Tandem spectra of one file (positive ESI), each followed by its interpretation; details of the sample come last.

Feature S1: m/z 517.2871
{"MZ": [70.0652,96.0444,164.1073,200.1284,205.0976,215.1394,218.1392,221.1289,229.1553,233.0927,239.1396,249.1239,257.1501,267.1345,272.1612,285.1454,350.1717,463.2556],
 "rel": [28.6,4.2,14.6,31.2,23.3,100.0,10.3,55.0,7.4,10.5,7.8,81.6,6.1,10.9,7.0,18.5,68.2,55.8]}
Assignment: Mass differences fit 3 H2O to 463.2556. Low-mass fragments fit 164.1073 C10H14NO+, 70.0652 C4H8N+. Possible markers: 70.0652 (proline immonium). Ranked ion formulas (unconfirmed): C23H41N4O9+, score 0.14. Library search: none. Observed at 3.3 min.

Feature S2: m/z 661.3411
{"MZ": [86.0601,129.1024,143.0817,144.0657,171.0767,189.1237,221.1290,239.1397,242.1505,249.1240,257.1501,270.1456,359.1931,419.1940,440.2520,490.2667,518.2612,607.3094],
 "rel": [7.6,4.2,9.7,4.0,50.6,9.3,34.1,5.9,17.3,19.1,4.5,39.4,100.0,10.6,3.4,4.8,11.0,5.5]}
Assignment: Low-mass fragments fit 171.0767 C7H11N2O3+, 143.0817 C6H11N2O2+, 86.0601 C4H8NO+. Ranked ion formulas (unconfirmed): C28H49N6O12+, score 0.10. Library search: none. Observed at 3.2 min.

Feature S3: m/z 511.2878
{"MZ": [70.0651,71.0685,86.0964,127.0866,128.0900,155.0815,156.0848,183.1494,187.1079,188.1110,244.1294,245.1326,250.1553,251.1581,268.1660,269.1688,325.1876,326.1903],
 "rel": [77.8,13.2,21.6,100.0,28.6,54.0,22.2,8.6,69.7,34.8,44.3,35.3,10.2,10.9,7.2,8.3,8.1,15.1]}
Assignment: Tentative composition C23H39N6O7+. Observed at 2.9 min.
Ranked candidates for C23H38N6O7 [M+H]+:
  10% CC(C)CC(NC(=O)C1CCCN1C(=O)CN)C(=O)NCC(=O)N1CCCC1C(=O)NC(C)C(=O)O (in silico)
  90% not listed
Peak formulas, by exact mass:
  70.0651: C4H8N+
  86.0964: C5H12N+
  127.0866: C6H11N2O+
  155.0815: C7H11N2O2+
  183.1494: C10H19N2O+
  187.1079: C8H15N2O3+
  244.1294: C10H18N3O4+
  245.1326: C19H17+
  250.1553: C13H20N3O2+
  268.1660: C13H22N3O3+
  325.1876: C15H25N4O4+ loss of C8H14N2O3

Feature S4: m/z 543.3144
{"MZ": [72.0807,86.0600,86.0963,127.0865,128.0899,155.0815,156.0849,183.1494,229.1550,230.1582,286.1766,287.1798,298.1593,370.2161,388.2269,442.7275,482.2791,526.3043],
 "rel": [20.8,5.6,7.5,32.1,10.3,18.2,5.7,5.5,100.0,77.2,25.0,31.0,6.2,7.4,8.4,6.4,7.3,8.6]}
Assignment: Likely formula C24H42N6O8 ([M+H]+, ion C24H43N6O8+). Likely class: Polypeptides. Observed at 3.2 min.
Peak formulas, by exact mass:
  72.0807: C4H10N+
  86.0600: C4H8NO+
  86.0963: C5H12N+
  127.0865: C6H11N2O+
  155.0815: C7H11N2O2+
  183.1494: C10H19N2O+
  229.1550: C11H21N2O3+
  286.1766: C13H24N3O4+

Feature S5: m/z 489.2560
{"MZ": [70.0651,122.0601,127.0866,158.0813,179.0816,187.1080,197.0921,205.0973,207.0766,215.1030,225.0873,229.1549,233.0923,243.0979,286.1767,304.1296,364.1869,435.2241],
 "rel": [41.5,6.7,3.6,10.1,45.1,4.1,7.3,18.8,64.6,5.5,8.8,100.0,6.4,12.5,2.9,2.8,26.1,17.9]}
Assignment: Likely formula C21H36N4O9 ([M+H]+, ion C21H37N4O9+). Likely class: Polypeptides. A better scan would help confirm this. Observed at 3.1 min.
Peak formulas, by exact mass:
  70.0651: C4H8N+
  122.0601: C7H8NO+
  158.0813: C7H12NO3+
  179.0816: C9H11N2O2+
  187.1080: C8H15N2O3+
  197.0921: C9H13N2O3+
  205.0973: C11H13N2O2+
  207.0766: C10H11N2O3+
  215.1030: C9H15N2O4+
  225.0873: C10H13N2O4+
  229.1549: C11H21N2O3+
  233.0923: C12H13N2O3+
  243.0979: C10H15N2O5+
  364.1869: C18H26N3O5+ loss of C3H11NO4
  435.2241: C21H31N4O6+ loss of 3 H2O

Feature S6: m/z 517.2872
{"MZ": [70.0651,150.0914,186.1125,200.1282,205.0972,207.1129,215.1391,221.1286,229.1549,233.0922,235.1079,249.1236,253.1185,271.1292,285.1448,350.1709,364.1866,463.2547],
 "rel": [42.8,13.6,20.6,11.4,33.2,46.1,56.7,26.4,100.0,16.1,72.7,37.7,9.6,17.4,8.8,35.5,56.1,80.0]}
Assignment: Mass differences fit 3 H2O to 463.2547. Low-mass fragments fit 150.0914 C9H12NO+, 70.0651 C4H8N+. Possible markers: 70.0651 (proline immonium). Formula: undetermined. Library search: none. Observed at 3.4 min.

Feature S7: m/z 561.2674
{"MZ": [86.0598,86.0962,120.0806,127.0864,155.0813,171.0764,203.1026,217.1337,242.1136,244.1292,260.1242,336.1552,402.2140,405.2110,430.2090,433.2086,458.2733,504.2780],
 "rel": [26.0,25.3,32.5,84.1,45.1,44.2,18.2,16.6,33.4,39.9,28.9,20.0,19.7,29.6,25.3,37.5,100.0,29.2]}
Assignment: Tentative composition C26H37N6O8+. Observed at 3.3 min.
Peak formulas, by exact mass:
  86.0598: C4H8NO+
  86.0962: C5H12N+
  120.0806: C8H10N+
  127.0864: C6H11N2O+
  155.0813: C7H11N2O2+
  171.0764: C7H11N2O3+
  203.1026: C8H15N2O4+
  217.1337: C13H17N2O+
  242.1136: C10H16N3O4+
  244.1292: C10H18N3O4+
  260.1242: C10H18N3O5+
  336.1552: C16H22N3O5+
  430.2090: C21H28N5O5+ loss of C5H9NO3
  433.2086: C21H29N4O6+ loss of C5H8N2O2

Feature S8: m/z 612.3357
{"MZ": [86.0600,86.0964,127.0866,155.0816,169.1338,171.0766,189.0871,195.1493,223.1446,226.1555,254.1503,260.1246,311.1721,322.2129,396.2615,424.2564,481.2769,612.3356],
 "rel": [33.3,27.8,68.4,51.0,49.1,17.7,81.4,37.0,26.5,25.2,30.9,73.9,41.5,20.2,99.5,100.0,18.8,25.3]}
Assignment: Likely formula C27H45N7O9 ([M+H]+, ion C27H46N7O9+). Likely class: Polypeptides. A better scan would help confirm this. Observed at 3.3 min.
Peak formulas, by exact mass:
  86.0600: C4H8NO+
  86.0964: C5H12N+
  127.0866: C6H11N2O+
  155.0816: C7H11N2O2+
  169.1338: C9H17N2O+
  171.0766: C7H11N2O3+
  189.0871: C7H13N2O4+
  195.1493: C11H19N2O+
  223.1446: C12H19N2O2+
  226.1555: C11H20N3O2+
  254.1503: C12H20N3O3+
  311.1721: C14H23N4O4+
  322.2129: C17H28N3O3+
  396.2615: C19H34N5O4+
  424.2564: C20H34N5O5+ loss of C7H12N2O4
  481.2769: C22H37N6O6+ loss of C5H9NO3
  612.3356: C27H46N7O9+ (precursor)

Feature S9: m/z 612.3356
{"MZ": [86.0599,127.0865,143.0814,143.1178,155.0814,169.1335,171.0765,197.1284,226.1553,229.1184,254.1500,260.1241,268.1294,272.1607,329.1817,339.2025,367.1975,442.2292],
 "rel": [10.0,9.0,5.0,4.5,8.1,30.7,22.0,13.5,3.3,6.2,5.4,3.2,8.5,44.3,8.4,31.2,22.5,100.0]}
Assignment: Tentative composition C27H46N7O9+. Observed at 3.1 min.
Peak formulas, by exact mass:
  86.0599: C4H8NO+
  127.0865: C6H11N2O+
  143.0814: C6H11N2O2+
  143.1178: C7H15N2O+
  155.0814: C7H11N2O2+
  169.1335: C9H17N2O+
  171.0765: C7H11N2O3+
  197.1284: C10H17N2O2+
  229.1184: C10H17N2O4+
  254.1500: C12H20N3O3+
  268.1294: C12H18N3O4+
  272.1607: C12H22N3O4+
  442.2292: C19H32N5O7+ loss of C8H14N2O2

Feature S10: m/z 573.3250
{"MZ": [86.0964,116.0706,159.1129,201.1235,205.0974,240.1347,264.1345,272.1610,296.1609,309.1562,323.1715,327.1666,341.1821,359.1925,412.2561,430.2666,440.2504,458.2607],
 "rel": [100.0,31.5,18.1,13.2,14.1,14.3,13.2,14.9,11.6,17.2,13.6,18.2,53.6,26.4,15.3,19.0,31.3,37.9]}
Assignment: Likely formula C25H44N6O9 ([M+H]+, ion C25H45N6O9+). A better scan would help confirm this. Observed at 3.4 min.
Peak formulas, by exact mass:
  86.0964: C5H12N+
  116.0706: C5H10NO2+
  159.1129: C7H15N2O2+
  201.1235: C9H17N2O3+
  205.0974: C11H13N2O2+
  240.1347: C11H18N3O3+
  264.1345: C13H18N3O3+
  272.1610: C12H22N3O4+
  296.1609: C14H22N3O4+
  309.1562: C14H21N4O4+
  327.1666: C14H23N4O5+
  359.1925: C15H27N4O6+
  412.2561: C19H34N5O5+ loss of C6H11NO4
  430.2666: C19H36N5O6+ loss of C6H9NO3
  440.2504: C20H34N5O6+ loss of C5H11NO3
  458.2607: C20H36N5O7+ loss of C5H9NO2

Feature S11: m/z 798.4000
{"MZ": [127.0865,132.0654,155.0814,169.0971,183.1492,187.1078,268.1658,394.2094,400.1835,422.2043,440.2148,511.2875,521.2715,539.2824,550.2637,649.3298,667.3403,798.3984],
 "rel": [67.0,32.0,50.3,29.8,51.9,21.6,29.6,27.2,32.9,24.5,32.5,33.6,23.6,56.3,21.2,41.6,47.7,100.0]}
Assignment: Tentative composition C34H56N9O13+. Observed at 3.0 min.
Peak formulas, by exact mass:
  127.0865: C6H11N2O+
  132.0654: C5H10NO3+
  155.0814: C7H11N2O2+
  169.0971: C8H13N2O2+
  183.1492: C10H19N2O+
  187.1078: C8H15N2O3+
  268.1658: C13H22N3O3+
  667.3403: C29H47N8O10+ loss of C5H9NO3
  798.3984: C34H56N9O13+ (precursor)

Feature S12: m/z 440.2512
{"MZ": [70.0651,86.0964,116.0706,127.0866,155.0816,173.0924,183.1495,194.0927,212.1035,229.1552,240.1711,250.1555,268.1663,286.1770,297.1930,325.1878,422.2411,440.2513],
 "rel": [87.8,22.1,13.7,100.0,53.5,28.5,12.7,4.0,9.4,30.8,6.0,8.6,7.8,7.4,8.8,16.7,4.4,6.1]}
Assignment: Tentatively CC(C)CC(NC(=O)C1CCCN1C(=O)CN)C(=O)NCC(=O)N1CCCC1C(=O)O or a related isomer (C20H33N5O6, [M+H]+). Likely class: Polypeptides. Observed at 3.4 min.
Ranked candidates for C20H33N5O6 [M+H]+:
  33% CC(C)CC(NC(=O)C1CCCN1C(=O)CN)C(=O)NCC(=O)N1CCCC1C(=O)O
  14% CCC(C)C(NC(=O)C1CCCN1C(=O)CN)C(=O)NCC(=O)N1CCCC1C(=O)O
  53% not listed
Peak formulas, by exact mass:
  70.0651: C4H8N+
  86.0964: C5H12N+
  116.0706: C5H10NO2+
  127.0866: C6H11N2O+
  155.0816: C7H11N2O2+
  173.0924: C7H13N2O3+
  183.1495: C10H19N2O+
  194.0927: C9H12N3O2+
  212.1035: C9H14N3O3+
  229.1552: C11H21N2O3+
  240.1711: C12H22N3O2+
  250.1555: C13H20N3O2+ loss of C7H14N2O4
  268.1663: C13H22N3O3+ loss of C7H12N2O3
  286.1770: C13H24N3O4+ loss of C7H10N2O2
  297.1930: C14H25N4O3+ loss of C6H9NO3
  325.1878: C15H25N4O4+ loss of C5H9NO2
  422.2411: C20H32N5O5+ loss of H2O
  440.2513: C20H34N5O6+ (precursor)

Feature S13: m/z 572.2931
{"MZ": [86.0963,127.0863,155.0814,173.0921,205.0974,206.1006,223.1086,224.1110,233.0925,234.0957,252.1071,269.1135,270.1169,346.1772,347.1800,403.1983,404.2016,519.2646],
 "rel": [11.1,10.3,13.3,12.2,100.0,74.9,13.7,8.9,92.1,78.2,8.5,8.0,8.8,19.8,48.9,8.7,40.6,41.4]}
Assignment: Tentative composition C25H42N5O10+. This spectrum alone may not be enough to confirm it. Observed at 3.0 min.
Peak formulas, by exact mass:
  86.0963: C5H12N+
  127.0863: C6H11N2O+
  155.0814: C7H11N2O2+
  173.0921: C7H13N2O3+
  205.0974: C11H13N2O2+
  223.1086: C11H15N2O3+
  233.0925: C12H13N2O3+
  252.1071: C9H18NO7+
  269.1135: C12H17N2O5+
  346.1772: C18H24N3O4+
  404.2016: C17H30N3O8+ loss of C8H12N2O2
  519.2646: C22H39N4O10+ loss of C3H3N

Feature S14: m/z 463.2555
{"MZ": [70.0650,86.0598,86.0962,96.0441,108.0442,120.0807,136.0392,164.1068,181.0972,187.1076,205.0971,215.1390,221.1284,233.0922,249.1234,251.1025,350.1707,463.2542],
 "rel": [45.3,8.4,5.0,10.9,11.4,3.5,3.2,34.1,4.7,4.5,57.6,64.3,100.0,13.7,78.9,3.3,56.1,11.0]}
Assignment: Likely formula C23H34N4O6 ([M+H]+, ion C23H35N4O6+). Observed at 3.3 min.
Peak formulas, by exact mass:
  70.0650: C4H8N+
  86.0598: C4H8NO+
  86.0962: C5H12N+
  96.0441: C5H6NO+
  108.0442: C6H6NO+
  164.1068: C10H14NO+
  181.0972: C9H13N2O2+
  187.1076: C8H15N2O3+
  205.0971: C11H13N2O2+
  215.1390: C10H19N2O3+
  221.1284: C12H17N2O2+
  233.0922: C12H13N2O3+
  249.1234: C13H17N2O3+
  350.1707: C17H24N3O5+ loss of C6H11NO
  463.2542: C23H35N4O6+ (precursor)

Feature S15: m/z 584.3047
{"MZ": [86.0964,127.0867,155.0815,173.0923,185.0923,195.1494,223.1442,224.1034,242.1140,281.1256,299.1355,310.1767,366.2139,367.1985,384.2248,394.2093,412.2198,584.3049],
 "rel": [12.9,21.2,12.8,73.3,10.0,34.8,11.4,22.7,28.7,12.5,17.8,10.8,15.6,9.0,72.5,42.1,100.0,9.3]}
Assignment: Low-mass fragments fit 173.0923 C7H13N2O3+, 155.0815 C7H11N2O2+, 127.0867 C6H11N2O+, 86.0964 C5H12N+. Ranked ion formulas (unconfirmed): C25H42N7O9+, score 0.09. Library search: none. Observed at 3.2 min.

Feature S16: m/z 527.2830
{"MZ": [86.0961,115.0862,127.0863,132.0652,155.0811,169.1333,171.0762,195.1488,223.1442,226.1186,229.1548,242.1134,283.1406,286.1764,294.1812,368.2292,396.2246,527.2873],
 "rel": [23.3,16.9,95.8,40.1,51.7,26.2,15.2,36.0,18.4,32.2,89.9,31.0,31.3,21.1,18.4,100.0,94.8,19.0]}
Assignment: Likely formula C23H38N6O8 ([M+H]+, ion C23H39N6O8+). Observed at 3.0 min.
Peak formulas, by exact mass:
  86.0961: C5H12N+
  115.0862: C5H11N2O+
  127.0863: C6H11N2O+
  132.0652: C5H10NO3+
  155.0811: C7H11N2O2+
  169.1333: C9H17N2O+
  171.0762: C7H11N2O3+
  195.1488: C11H19N2O+
  223.1442: C12H19N2O2+
  226.1186: C10H16N3O3+
  229.1548: C11H21N2O3+
  242.1134: C10H16N3O4+
  283.1406: C12H19N4O4+
  286.1764: C13H24N3O4+
  294.1812: C15H24N3O3+
  396.2246: C18H30N5O5+ loss of C5H9NO3
  527.2873: C23H39N6O8+ (precursor)

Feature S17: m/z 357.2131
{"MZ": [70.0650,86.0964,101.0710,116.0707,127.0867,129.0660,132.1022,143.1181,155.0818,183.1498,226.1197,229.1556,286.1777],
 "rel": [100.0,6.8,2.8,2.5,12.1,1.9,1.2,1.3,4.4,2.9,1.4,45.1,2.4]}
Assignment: Tentatively CCC(C)C(NC(=O)C1CCCN1C(=O)CNC(=O)C(C)N)C(=O)O or a related isomer (C16H28N4O5, [M+H]+). Likely class: Polypeptides. Observed at 3.0 min.
Ranked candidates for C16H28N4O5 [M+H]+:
  24% CCC(C)C(NC(=O)C1CCCN1C(=O)CNC(=O)C(C)N)C(=O)O
  3% CC(C)CC(NC(=O)C1CCCN1C(=O)CNC(=O)C(C)N)C(=O)O (in silico)
  73% not listed
Peak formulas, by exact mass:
  70.0650: C4H8N+
  86.0964: C5H12N+
  127.0867: C6H11N2O+
  155.0818: C7H11N2O2+
  229.1556: C11H21N2O3+ loss of C5H8N2O2

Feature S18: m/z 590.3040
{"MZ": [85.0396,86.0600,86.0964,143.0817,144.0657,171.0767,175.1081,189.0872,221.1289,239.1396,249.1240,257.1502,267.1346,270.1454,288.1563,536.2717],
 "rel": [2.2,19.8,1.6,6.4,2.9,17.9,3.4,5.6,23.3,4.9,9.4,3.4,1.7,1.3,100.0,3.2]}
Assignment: Low-mass fragments fit 171.0767 C7H11N2O3+, 143.0817 C6H11N2O2+, 86.0600 C4H8NO+. Ranked ion formulas (unconfirmed): C25H44N5O11+, score 0.16. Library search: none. Observed at 3.4 min.

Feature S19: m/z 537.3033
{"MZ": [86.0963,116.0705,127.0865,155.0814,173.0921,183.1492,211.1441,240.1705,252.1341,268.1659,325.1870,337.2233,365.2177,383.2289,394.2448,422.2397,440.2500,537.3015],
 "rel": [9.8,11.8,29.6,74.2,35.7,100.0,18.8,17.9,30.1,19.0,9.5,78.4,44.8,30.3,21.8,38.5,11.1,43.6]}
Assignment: Tentatively CCC(C)C(NC(=O)C1CCCN1C(=O)CNC(=O)C1CCCN1)C(=O)NCC(=O)N1CCCC1C(=O)O or a related isomer (C25H40N6O7, [M+H]+). Observed at 3.3 min.
Ranked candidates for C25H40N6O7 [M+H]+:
  29% CCC(C)C(NC(=O)C1CCCN1C(=O)CNC(=O)C1CCCN1)C(=O)NCC(=O)N1CCCC1C(=O)O
  7% CC(C)CC(NC(=O)C1CCCN1C(=O)CNC(=O)C1CCCN1)C(=O)NCC(=O)N1CCCC1C(=O)O (in silico)
  64% not listed
Peak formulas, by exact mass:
  86.0963: C5H12N+
  116.0705: C5H10NO2+
  127.0865: C6H11N2O+
  155.0814: C7H11N2O2+
  173.0921: C7H13N2O3+
  183.1492: C10H19N2O+
  211.1441: C11H19N2O2+
  240.1705: C12H22N3O2+
  252.1341: C12H18N3O3+
  268.1659: C13H22N3O3+
  325.1870: C15H25N4O4+
  365.2177: C18H29N4O4+ loss of C7H12N2O3
  383.2289: C18H31N4O5+ loss of C7H10N2O2
  394.2448: C19H32N5O4+ loss of C6H9NO3
  422.2397: C20H32N5O5+ loss of C5H9NO2
  440.2500: C20H34N5O6+ loss of C5H7NO
  537.3015: C25H41N6O7+ (precursor)

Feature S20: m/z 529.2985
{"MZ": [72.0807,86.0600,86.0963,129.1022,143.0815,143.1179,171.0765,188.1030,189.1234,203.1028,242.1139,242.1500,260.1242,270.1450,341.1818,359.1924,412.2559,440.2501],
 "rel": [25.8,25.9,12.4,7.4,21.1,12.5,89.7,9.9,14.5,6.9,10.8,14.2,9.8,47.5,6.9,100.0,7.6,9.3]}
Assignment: Likely formula C23H40N6O8 ([M+H]+, ion C23H41N6O8+). Likely class: Carboxylic acids and derivatives. Observed at 3.1 min.
Peak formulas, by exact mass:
  72.0807: C4H10N+
  86.0600: C4H8NO+
  86.0963: C5H12N+
  129.1022: C6H13N2O+
  143.0815: C6H11N2O2+
  143.1179: C7H15N2O+
  171.0765: C7H11N2O3+
  188.1030: C7H14N3O3+
  189.1234: C8H17N2O3+
  203.1028: C8H15N2O4+
  242.1139: C10H16N3O4+
  242.1500: C11H20N3O3+
  260.1242: C10H18N3O5+
  270.1450: C12H20N3O4+
  341.1818: C15H25N4O5+ loss of C8H16N2O3
  359.1924: C15H27N4O6+ loss of C8H14N2O2
  412.2559: C19H34N5O5+ loss of C4H7NO3
  440.2501: C20H34N5O6+ loss of C3H7NO2

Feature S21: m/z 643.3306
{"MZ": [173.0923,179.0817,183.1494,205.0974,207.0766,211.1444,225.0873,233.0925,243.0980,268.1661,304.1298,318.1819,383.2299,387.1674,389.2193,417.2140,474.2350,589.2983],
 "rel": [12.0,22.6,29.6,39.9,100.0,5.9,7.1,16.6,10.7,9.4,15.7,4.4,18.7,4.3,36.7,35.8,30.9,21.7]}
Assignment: Mass differences fit 3 H2O to 589.2983. Low-mass fragments fit 173.0923 C7H13N2O3+. Formula: undetermined. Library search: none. Observed at 3.0 min.

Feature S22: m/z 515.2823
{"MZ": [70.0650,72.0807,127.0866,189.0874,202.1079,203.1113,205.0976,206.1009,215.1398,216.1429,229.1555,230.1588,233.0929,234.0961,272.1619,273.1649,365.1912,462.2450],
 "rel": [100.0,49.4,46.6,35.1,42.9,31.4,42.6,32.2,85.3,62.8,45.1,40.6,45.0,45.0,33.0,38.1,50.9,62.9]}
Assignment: Tentative composition C22H39N6O8+. A better scan would help confirm this. Observed at 2.9 min.
Peak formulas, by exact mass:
  70.0650: C4H8N+
  72.0807: C4H10N+
  127.0866: C6H11N2O+
  189.0874: C7H13N2O4+
  205.0976: C11H13N2O2+
  215.1398: C10H19N2O3+
  229.1555: C11H21N2O3+
  233.0929: C12H13N2O3+
  365.1912: C15H29N2O8+ loss of C7H10N4
  462.2450: C18H34N6O8+•

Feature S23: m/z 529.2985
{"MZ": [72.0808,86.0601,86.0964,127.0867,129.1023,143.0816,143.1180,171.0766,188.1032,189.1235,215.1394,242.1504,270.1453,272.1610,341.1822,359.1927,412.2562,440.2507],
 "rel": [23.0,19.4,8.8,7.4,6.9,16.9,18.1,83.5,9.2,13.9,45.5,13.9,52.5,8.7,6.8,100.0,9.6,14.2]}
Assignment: Likely formula C23H40N6O8 ([M+H]+, ion C23H41N6O8+). Likely class: Carboxylic acids and derivatives. Observed at 3.2 min.
Peak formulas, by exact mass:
  72.0808: C4H10N+
  86.0601: C4H8NO+
  86.0964: C5H12N+
  127.0867: C6H11N2O+
  129.1023: C6H13N2O+
  143.0816: C6H11N2O2+
  143.1180: C7H15N2O+
  171.0766: C7H11N2O3+
  188.1032: C7H14N3O3+
  189.1235: C8H17N2O3+
  215.1394: C10H19N2O3+
  242.1504: C11H20N3O3+
  270.1453: C12H20N3O4+
  272.1610: C12H22N3O4+
  341.1822: C15H25N4O5+ loss of C8H16N2O3
  359.1927: C15H27N4O6+ loss of C8H14N2O2
  412.2562: C19H34N5O5+ loss of C4H7NO3
  440.2507: C20H34N5O6+ loss of C3H7NO2

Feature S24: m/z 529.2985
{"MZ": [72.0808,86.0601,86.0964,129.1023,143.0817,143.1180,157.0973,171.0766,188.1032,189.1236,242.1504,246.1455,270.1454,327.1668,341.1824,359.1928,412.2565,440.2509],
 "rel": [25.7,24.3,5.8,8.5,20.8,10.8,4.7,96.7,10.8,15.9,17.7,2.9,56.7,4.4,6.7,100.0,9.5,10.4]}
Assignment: Likely formula C23H40N6O8 ([M+H]+, ion C23H41N6O8+). Likely class: Carboxylic acids and derivatives. Observed at 3.1 min.
Peak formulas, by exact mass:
  72.0808: C4H10N+
  86.0601: C4H8NO+
  86.0964: C5H12N+
  129.1023: C6H13N2O+
  143.0817: C6H11N2O2+
  143.1180: C7H15N2O+
  157.0973: C7H13N2O2+
  171.0766: C7H11N2O3+
  188.1032: C7H14N3O3+
  189.1236: C8H17N2O3+
  242.1504: C11H20N3O3+
  270.1454: C12H20N3O4+
  327.1668: C14H23N4O5+
  341.1824: C15H25N4O5+ loss of C8H16N2O3
  359.1928: C15H27N4O6+ loss of C8H14N2O2
  412.2565: C19H34N5O5+ loss of C4H7NO3
  440.2509: C20H34N5O6+ loss of C3H7NO2

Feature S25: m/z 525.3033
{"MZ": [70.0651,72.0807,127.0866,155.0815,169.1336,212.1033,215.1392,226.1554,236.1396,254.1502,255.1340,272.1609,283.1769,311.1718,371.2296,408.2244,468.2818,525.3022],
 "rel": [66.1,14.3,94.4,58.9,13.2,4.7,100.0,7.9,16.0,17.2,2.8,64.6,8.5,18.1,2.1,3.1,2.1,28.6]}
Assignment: Tentative composition C24H41N6O7+. Observed at 3.2 min.
Peak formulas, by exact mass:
  70.0651: C4H8N+
  72.0807: C4H10N+
  127.0866: C6H11N2O+
  155.0815: C7H11N2O2+
  169.1336: C9H17N2O+
  212.1033: C9H14N3O3+
  215.1392: C10H19N2O3+
  226.1554: C11H20N3O2+
  236.1396: C12H18N3O2+
  254.1502: C12H20N3O3+
  272.1609: C12H22N3O4+
  283.1769: C13H23N4O3+
  311.1718: C14H23N4O4+
  525.3022: C24H41N6O7+ (precursor)

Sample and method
Sample origin: Burkholderia
Mass spectrometer: Orbitrap ID-X
Method: Orbitrap ID-X LC-MS/MS
Medium: 2S4G
Extract: butanol
Study: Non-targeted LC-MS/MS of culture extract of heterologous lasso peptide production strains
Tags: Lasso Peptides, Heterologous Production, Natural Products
